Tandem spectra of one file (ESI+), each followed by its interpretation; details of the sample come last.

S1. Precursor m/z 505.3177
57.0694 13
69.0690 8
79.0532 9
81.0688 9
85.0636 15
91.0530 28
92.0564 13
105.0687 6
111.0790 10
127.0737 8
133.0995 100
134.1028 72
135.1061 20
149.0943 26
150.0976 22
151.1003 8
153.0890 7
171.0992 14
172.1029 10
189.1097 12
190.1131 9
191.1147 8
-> By mass alone: 69.0690 C5H9+, 57.0694 C4H9+. Formula: undetermined. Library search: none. Observed at 485 s.

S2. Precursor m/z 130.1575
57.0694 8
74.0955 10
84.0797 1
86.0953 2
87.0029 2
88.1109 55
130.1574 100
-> Losses from the precursor: C3H6 to 88.1109, C4H8 to 74.0955. By mass alone: 88.1109 C5H14N+, 74.0955 C4H12N+, 57.0694 C4H9+. Formula: undetermined. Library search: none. Observed at 486 s.

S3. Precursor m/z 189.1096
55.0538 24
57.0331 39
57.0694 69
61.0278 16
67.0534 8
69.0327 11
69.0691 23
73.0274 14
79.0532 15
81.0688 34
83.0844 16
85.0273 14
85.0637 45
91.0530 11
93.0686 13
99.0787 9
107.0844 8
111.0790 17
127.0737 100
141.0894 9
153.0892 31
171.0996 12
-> Losses from the precursor: H2O to 171.0996, 2 H2O to 153.0892. By mass alone: 83.0844 C6H11+, 73.0274 C3H5O2+, 69.0691 C5H9+, 61.0278 C2H5O2+. Formula: undetermined. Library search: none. Observed at 486 s.

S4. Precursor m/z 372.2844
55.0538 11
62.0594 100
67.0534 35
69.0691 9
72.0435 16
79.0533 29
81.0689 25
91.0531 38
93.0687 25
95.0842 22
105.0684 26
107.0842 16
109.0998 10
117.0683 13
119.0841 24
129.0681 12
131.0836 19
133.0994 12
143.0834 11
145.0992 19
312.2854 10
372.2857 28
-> By mass alone: 72.0435 C3H6NO+, 69.0691 C5H9+, 62.0594 C2H8NO+, 55.0538 C4H7+. Formula: undetermined. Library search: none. Observed at 486 s.

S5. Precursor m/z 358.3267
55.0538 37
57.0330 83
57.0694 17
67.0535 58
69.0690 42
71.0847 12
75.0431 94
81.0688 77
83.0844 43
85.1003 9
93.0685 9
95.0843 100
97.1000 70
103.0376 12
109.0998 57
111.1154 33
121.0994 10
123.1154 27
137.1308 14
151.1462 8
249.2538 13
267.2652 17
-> By mass alone: 85.1003 C6H13+, 83.0844 C6H11+, 75.0431 C3H7O2+, 71.0847 C5H11+, 69.0690 C5H9+, 67.0535 C5H7+, 57.0694 C4H9+, 57.0330 C3H5O+, 55.0538 C4H7+. Formula: undetermined. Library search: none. Observed at 486 s.

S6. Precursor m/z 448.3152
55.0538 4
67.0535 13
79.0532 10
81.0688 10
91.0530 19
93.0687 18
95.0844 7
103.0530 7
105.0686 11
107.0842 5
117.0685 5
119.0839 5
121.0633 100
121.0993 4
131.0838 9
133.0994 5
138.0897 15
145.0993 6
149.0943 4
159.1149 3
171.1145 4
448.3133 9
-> Ion formula probably C28H43NNaO2+. A better scan would help confirm this. Confidence 0.68. Observed at 487 s.
Peaks: 55.0538 C4H7+; 67.0535 C5H7+; 79.0532 C6H7+; 81.0688 C6H9+; 91.0530 C7H7+; 93.0687 C7H9+; 95.0844 C7H11+; 121.0633 C6H10NaO+; 138.0897 C6H13NNaO+; 448.3133 C28H43NNaO2+ (precursor)

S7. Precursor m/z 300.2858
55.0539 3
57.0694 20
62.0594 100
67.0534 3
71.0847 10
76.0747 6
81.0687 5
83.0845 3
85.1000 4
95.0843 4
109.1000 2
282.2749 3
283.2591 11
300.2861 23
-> Losses from the precursor: NH3 to 283.2591. By mass alone: 76.0747 C3H10NO+, 71.0847 C5H11+, 62.0594 C2H8NO+, 57.0694 C4H9+. Formula: undetermined. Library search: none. Observed at 487 s.

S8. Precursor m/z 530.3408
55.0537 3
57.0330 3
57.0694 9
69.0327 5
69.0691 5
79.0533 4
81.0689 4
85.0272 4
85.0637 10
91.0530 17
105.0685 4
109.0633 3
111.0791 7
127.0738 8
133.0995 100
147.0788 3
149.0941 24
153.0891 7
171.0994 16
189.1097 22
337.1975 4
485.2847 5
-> By mass alone: 69.0691 C5H9+, 57.0694 C4H9+. Formula: undetermined. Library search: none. Observed at 488 s.

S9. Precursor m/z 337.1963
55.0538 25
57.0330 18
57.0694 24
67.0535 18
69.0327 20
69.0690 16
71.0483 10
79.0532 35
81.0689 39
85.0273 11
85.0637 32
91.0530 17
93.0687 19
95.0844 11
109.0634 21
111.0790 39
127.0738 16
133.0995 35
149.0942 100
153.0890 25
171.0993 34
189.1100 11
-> By mass alone: 69.0690 C5H9+, 67.0535 C5H7+, 57.0694 C4H9+, 57.0330 C3H5O+, 55.0538 C4H7+. Formula: undetermined. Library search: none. Observed at 488 s.

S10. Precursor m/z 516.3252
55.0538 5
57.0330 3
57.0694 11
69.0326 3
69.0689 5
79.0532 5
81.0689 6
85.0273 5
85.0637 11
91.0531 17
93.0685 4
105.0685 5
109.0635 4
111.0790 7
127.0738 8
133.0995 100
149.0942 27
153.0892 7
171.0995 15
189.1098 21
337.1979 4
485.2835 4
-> By mass alone: 69.0689 C5H9+, 57.0694 C4H9+. Formula: undetermined. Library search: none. Observed at 488 s.

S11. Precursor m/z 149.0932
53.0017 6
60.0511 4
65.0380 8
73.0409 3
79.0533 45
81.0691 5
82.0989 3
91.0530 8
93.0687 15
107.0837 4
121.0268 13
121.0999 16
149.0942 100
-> By mass alone: 81.0691 C6H9+. Formula: undetermined. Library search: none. Observed at 488 s.

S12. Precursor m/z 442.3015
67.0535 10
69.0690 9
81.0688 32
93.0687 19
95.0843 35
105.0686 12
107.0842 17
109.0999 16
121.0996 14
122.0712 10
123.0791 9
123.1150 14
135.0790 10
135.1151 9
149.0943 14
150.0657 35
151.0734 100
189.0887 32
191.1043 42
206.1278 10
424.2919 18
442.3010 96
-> Losses from the precursor: H2O to 424.2919. By mass alone: 69.0690 C5H9+, 67.0535 C5H7+. Formula: undetermined. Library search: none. Observed at 488 s.

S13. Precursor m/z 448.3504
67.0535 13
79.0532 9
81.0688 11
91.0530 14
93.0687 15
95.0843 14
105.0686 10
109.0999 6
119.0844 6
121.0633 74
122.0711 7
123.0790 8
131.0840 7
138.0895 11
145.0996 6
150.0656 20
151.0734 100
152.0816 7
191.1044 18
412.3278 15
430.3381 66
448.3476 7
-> Losses from the precursor: H2O to 430.3381, 2 H2O to 412.3278. By mass alone: 67.0535 C5H7+. Formula: undetermined. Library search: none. Observed at 490 s.

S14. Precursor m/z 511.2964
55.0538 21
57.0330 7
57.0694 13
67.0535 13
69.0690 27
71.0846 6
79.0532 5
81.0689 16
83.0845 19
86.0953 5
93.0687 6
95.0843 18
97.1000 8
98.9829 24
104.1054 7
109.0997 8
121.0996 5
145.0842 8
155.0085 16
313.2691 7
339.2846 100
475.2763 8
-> By mass alone: 97.1000 C7H13+, 86.0953 C5H12N+, 83.0845 C6H11+, 71.0846 C5H11+, 69.0690 C5H9+, 67.0535 C5H7+, 57.0694 C4H9+, 57.0330 C3H5O+, 55.0538 C4H7+. Formula: undetermined. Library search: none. Observed at 490 s.

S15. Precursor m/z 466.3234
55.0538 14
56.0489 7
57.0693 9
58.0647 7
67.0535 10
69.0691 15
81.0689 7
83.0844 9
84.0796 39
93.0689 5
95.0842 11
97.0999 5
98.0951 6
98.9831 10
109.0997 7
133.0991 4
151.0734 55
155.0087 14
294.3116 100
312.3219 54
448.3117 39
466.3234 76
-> Losses from the precursor: H2O to 448.3117. By mass alone: 84.0796 C5H10N+, 83.0844 C6H11+, 69.0691 C5H9+, 67.0535 C5H7+, 58.0647 C3H8N+, 57.0693 C4H9+, 56.0489 C3H6N+, 55.0538 C4H7+. Often a marker: 84.0796 (lysine or pipecolate immonium); isomers are possible. Formula: undetermined. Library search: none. Observed at 491 s.

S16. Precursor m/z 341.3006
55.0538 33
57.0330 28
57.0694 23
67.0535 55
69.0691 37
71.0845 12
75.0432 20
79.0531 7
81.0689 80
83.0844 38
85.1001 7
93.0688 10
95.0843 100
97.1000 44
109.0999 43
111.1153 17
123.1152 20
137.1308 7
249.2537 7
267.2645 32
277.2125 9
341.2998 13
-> By mass alone: 97.1000 C7H13+, 85.1001 C6H13+, 83.0844 C6H11+, 75.0432 C3H7O2+, 71.0845 C5H11+, 69.0691 C5H9+, 67.0535 C5H7+, 57.0694 C4H9+, 57.0330 C3H5O+, 55.0538 C4H7+. Formula: undetermined. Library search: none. Observed at 491 s.

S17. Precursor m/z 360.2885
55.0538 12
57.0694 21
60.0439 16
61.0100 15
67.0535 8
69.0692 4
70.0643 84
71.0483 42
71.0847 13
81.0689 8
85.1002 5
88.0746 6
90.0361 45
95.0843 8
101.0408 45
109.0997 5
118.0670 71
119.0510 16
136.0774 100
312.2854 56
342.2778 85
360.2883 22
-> Losses from the precursor: H2O to 342.2778, CH4S to 312.2854. By mass alone: 88.0746 C4H10NO+, 85.1002 C6H13+, 71.0847 C5H11+, 70.0643 C4H8N+, 67.0535 C5H7+, 60.0439 C2H6NO+, 57.0694 C4H9+, 55.0538 C4H7+. Often a marker: 70.0643 (proline immonium); isomers are possible. Formula: undetermined. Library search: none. Observed at 494 s.

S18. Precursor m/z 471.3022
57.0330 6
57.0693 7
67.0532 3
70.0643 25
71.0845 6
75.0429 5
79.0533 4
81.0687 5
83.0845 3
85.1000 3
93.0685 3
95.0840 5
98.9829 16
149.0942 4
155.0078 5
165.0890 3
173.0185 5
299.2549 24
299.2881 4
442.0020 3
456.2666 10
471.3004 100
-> By mass alone: 85.1000 C6H13+, 83.0845 C6H11+, 75.0429 C3H7O2+, 71.0845 C5H11+, 70.0643 C4H8N+, 57.0693 C4H9+, 57.0330 C3H5O+. Often a marker: 70.0643 (proline immonium); isomers are possible. Formula: undetermined. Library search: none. Observed at 497 s.

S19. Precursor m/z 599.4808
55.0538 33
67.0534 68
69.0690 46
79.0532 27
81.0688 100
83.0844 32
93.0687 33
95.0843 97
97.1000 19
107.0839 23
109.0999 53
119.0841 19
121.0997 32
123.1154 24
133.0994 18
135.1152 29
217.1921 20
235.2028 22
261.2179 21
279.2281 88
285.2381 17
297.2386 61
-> By mass alone: 97.1000 C7H13+, 83.0844 C6H11+, 69.0690 C5H9+, 55.0538 C4H7+. Formula: undetermined. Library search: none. Observed at 498 s.

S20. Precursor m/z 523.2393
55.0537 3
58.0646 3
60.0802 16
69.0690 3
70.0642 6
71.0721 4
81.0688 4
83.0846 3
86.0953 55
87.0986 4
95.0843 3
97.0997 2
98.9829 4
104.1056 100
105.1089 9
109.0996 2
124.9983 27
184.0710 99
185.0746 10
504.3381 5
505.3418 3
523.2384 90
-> By mass alone: 86.0953 C5H12N+, 70.0642 C4H8N+, 60.0802 C3H10N+. Formula: undetermined. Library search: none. Observed at 498 s.

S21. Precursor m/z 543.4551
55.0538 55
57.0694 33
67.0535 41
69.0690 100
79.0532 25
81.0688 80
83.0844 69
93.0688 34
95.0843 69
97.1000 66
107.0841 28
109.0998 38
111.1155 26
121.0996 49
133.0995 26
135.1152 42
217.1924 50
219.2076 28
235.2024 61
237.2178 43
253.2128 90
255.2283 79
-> By mass alone: 83.0844 C6H11+, 69.0690 C5H9+, 67.0535 C5H7+, 57.0694 C4H9+, 55.0538 C4H7+. Formula: undetermined. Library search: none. Observed at 498 s.

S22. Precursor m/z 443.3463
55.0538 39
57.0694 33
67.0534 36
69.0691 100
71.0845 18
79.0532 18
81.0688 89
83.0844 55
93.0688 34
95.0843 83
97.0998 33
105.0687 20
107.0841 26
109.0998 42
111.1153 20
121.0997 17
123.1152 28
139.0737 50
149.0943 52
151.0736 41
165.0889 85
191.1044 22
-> By mass alone: 83.0844 C6H11+, 71.0845 C5H11+, 69.0691 C5H9+, 57.0694 C4H9+, 55.0538 C4H7+. Formula: undetermined. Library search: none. Observed at 498 s.

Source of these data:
Organism: Mus musculus
Mass spectrometer: Q Exactive
Material: feces
Strain: C57BL/6J
Method: Q Exactive
Title: Hyperglycemic Gut Antibiotic Resilience
Repository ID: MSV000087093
